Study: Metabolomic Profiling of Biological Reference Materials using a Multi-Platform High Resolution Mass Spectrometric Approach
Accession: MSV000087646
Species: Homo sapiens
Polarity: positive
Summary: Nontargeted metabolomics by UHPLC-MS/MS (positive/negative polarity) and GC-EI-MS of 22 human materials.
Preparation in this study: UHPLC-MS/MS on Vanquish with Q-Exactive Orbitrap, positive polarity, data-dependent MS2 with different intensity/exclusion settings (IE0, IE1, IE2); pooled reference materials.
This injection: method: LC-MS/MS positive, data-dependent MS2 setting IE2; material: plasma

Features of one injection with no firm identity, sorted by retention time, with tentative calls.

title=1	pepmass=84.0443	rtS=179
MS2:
Mz:56.0497 relInt:30 id:C3H6N+ (CO lost), Mz:74.0170 relInt:2, Mz:84.0443 relInt:100 id:C4H6NO+ precursor
Result: Ion C4H6NO+, likely [M+H]+ of C4H5NO; structure open. A better scan would help confirm this. (p = 0.75)

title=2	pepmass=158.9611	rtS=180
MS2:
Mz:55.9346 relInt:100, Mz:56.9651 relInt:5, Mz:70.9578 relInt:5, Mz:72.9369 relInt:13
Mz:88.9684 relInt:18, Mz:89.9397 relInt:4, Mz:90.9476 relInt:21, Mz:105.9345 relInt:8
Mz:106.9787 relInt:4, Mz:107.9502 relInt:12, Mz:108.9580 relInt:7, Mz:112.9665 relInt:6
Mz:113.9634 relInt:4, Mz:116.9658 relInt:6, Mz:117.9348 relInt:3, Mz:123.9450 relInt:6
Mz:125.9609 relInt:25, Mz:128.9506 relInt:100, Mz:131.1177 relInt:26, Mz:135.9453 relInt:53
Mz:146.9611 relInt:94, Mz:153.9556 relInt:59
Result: Reads as inorganic or metal-containing ion. (p = 0.80)

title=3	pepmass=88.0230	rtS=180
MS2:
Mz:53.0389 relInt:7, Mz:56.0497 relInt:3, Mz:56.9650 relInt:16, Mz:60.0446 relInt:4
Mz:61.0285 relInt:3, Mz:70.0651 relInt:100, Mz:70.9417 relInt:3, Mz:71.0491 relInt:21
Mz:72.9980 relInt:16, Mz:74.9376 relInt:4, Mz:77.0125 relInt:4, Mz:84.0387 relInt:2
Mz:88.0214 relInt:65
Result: Unknown.

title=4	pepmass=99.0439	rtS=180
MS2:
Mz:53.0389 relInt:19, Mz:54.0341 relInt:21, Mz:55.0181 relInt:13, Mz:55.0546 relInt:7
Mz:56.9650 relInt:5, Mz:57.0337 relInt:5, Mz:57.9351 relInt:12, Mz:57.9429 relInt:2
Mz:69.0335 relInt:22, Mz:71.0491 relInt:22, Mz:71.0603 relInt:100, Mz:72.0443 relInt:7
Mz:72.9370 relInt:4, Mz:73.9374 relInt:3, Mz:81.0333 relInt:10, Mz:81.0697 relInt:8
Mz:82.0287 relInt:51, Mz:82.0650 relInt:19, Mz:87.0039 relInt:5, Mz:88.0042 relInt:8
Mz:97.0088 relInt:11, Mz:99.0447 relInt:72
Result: The ion is C5H7O2+.

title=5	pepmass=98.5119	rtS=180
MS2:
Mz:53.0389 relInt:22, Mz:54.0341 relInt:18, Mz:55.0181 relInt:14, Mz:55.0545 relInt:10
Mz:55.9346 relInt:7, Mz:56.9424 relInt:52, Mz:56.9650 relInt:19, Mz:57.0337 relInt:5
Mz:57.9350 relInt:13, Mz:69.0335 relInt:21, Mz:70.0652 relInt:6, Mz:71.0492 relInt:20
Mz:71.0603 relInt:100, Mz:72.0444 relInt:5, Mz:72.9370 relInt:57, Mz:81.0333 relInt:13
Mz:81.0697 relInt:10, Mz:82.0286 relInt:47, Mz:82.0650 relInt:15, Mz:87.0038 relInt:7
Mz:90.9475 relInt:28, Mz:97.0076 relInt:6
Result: Not annotated.

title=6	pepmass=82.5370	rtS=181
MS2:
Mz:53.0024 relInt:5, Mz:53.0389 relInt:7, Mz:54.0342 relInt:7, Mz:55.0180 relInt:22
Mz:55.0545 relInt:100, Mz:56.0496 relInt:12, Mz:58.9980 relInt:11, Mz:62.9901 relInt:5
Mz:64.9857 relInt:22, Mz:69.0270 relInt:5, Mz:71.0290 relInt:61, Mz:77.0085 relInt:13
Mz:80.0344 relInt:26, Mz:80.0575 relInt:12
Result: No annotation.

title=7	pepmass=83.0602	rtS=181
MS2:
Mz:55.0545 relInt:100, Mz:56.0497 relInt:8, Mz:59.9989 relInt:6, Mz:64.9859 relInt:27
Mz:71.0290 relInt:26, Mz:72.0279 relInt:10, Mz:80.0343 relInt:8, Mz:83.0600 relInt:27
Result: The ion is C4H7N2+. A better scan would help confirm this.

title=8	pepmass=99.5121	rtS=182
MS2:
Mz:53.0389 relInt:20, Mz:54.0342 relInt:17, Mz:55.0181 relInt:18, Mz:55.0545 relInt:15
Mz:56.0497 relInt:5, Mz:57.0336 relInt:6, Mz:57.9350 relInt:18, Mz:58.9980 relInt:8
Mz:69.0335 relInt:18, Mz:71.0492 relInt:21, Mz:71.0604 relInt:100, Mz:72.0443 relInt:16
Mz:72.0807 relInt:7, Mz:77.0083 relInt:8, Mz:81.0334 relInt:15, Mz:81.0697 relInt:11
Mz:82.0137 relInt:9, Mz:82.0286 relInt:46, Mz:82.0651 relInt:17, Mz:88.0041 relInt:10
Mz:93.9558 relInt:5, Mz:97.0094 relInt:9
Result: No confident match or formula.

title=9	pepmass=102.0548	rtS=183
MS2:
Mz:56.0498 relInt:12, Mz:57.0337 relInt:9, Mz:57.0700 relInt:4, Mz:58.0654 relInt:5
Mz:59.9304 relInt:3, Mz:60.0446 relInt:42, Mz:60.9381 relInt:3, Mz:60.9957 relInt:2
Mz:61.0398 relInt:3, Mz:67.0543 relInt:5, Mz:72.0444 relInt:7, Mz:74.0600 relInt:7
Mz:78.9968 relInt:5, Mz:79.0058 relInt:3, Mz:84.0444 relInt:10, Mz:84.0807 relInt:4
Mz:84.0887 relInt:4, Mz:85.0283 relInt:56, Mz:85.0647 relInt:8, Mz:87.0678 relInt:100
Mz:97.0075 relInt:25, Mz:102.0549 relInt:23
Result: The ion is C4H8NO2+.

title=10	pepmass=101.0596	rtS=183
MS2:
Mz:53.0389 relInt:3, Mz:55.0545 relInt:74 id:C4H7+ (CH2O2 lost), Mz:56.9426 relInt:2, Mz:57.0702 relInt:5 id:C4H9+ (CO2 lost)
Mz:59.0493 relInt:20 id:C3H7O+ (C2H2O lost), Mz:59.9304 relInt:8, Mz:59.9407 relInt:4, Mz:69.0335 relInt:7 id:C4H5O+ (CH4O lost)
Mz:72.9370 relInt:7, Mz:73.0647 relInt:62 id:C4H9O+ (CO lost), Mz:77.9067 relInt:2, Mz:83.0488 relInt:4
Mz:83.0854 relInt:100, Mz:86.0599 relInt:4, Mz:90.9476 relInt:3, Mz:98.0070 relInt:3
Mz:101.0596 relInt:14 id:C5H9O2+ precursor
Result: Ion C5H9O2+, likely [M+H]+ of C5H8O2; structure open. (p = 0.99).
Candidates for C5H8O2 [M+H]+, with the chance of each: Methyl methacrylate, C=C(C)C(=O)OC (26%); Tiglic acid, CC=C(C)C(=O)O (5%); something else (69%)

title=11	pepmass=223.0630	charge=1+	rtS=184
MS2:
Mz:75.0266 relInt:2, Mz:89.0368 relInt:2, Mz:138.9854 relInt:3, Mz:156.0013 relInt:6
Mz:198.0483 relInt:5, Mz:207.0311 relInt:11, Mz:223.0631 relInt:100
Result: Reads as siloxane background ion. (p = 0.95)

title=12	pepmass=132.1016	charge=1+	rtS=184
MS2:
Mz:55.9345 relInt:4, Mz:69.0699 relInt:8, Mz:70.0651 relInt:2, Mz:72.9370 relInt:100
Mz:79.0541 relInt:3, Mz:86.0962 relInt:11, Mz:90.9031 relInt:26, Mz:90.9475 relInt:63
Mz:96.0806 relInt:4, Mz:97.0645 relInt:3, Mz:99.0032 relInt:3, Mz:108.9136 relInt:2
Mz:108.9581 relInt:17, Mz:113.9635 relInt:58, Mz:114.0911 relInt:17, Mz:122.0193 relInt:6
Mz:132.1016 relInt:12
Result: The ion is C6H14NO2+. Much of the strong signal is not assigned to this ion.

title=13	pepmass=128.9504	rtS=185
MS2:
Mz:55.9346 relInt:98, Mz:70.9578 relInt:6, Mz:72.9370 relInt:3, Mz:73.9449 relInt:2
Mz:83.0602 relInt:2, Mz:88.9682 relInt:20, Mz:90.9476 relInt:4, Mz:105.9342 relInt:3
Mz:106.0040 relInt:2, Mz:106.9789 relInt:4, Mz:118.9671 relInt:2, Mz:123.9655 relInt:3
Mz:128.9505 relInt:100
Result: Reads as inorganic or metal-containing ion. (p = 0.80)

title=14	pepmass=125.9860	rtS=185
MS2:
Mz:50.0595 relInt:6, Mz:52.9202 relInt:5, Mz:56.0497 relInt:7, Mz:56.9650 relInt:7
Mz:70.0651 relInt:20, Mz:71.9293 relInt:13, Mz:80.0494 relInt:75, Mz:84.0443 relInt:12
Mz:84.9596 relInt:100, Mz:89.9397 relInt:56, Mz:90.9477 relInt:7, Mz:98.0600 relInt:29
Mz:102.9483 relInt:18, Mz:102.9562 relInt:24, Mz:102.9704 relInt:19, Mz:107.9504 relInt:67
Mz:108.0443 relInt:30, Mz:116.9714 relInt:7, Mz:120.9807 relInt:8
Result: Reads as inorganic or metal-containing ion. (p = 0.80)

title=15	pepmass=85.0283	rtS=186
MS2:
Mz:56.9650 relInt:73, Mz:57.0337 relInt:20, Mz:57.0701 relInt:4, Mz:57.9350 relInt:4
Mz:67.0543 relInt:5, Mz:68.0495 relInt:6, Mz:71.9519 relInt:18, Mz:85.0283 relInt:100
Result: Ion C4H5O2+, likely [M+H]+ of C4H4O2; structure open.

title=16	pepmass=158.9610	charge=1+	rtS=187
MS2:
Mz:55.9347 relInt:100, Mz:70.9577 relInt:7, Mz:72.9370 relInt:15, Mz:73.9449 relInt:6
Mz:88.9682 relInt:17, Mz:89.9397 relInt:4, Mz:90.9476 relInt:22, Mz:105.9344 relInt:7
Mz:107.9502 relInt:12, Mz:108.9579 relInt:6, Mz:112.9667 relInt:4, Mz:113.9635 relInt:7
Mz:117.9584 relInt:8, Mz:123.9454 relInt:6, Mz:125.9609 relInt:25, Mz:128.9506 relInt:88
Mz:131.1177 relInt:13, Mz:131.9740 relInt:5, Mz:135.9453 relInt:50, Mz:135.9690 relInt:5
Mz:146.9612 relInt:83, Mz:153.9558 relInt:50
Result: Reads as inorganic or metal-containing ion. (p = 0.80)

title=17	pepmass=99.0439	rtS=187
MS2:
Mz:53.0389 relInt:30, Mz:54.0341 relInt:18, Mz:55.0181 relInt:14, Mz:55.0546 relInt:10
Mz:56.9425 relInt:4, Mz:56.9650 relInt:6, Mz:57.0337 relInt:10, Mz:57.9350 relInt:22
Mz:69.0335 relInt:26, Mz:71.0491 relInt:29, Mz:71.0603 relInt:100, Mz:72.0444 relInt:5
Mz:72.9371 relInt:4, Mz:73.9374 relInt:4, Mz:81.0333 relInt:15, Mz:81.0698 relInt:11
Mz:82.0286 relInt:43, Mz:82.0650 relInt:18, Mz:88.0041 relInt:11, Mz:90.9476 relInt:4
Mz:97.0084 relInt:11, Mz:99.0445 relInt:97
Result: The ion is C5H7O2+.

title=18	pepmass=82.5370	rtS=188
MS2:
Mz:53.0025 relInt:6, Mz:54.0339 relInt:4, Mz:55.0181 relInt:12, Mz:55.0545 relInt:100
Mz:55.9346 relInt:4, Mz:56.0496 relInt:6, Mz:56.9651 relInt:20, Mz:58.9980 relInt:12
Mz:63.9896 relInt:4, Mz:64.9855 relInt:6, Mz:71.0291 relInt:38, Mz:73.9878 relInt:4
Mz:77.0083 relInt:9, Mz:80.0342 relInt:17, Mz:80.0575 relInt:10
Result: Unassigned.

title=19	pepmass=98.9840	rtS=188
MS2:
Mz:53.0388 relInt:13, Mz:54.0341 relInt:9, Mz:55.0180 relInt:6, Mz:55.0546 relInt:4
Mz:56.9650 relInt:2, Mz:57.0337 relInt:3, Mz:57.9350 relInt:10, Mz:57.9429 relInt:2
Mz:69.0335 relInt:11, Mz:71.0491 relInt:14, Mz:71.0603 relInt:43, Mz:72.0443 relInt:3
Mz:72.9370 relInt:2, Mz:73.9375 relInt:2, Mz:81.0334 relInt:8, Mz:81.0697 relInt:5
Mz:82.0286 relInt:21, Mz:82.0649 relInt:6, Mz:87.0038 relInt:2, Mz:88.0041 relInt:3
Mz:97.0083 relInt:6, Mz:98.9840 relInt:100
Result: Unassigned.

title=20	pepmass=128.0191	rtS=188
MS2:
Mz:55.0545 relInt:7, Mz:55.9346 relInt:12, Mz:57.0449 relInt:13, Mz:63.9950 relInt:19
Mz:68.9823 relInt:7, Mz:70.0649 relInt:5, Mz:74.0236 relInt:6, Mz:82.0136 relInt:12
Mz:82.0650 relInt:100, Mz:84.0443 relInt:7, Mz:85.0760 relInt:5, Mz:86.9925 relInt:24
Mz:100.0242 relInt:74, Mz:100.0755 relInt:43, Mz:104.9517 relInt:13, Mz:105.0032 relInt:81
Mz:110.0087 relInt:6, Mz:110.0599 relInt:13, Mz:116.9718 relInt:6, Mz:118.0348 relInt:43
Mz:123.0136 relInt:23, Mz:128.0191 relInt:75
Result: Reads as magnesium adduct ion (MgC3H6NO3+). (p = 0.67)

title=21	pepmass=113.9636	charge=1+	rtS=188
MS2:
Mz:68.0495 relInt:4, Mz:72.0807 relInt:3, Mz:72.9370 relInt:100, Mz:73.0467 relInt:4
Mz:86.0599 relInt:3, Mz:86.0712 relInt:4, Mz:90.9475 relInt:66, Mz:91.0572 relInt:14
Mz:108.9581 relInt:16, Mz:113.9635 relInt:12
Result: Reads as iron adduct ion (FeC2H4NO+). (p = 0.97)

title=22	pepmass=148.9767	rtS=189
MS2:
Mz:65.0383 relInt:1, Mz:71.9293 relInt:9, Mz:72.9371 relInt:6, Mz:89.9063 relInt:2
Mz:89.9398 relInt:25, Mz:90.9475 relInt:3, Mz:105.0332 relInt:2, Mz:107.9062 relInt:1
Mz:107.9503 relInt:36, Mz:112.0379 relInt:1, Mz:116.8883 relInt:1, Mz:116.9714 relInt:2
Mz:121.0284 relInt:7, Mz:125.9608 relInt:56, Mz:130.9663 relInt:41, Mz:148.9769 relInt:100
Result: Reads as inorganic or metal-containing ion. (p = 0.80)
